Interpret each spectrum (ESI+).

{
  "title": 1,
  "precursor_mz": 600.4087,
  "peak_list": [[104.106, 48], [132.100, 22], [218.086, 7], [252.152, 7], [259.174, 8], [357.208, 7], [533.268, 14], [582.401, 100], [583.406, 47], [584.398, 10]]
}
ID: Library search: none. Formula: undetermined. Losses from the precursor: H2O to 582.401. Fragments with one fitting formula: 104.106 C5H14NO+. Possible markers: 104.106 (choline). It comes off at 5.7 min.

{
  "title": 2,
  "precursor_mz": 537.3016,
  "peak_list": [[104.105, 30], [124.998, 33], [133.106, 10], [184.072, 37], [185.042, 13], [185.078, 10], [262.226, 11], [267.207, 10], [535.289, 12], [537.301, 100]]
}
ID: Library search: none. Formula: undetermined. It comes off at 6.1 min.

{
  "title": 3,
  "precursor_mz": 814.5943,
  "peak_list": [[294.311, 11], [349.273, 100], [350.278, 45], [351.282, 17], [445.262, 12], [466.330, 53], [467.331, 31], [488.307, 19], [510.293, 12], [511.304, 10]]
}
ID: A weak lead: PS 39:1, C45H86NO10P, [M+H-H2O]+. It comes off at 7.0 min.
Fragment ions: m/z 349.273 C22H37O3+ | m/z 466.330 C23H49NO6P+ | m/z 467.331 C27H48O4P+ | m/z 511.304 C24H48O9P+

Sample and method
Source: Porites
Instrument: maXis
Study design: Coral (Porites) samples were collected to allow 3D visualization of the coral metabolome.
Material: coral tissue
Dataset: 3D Coral Metabolomics
MassIVE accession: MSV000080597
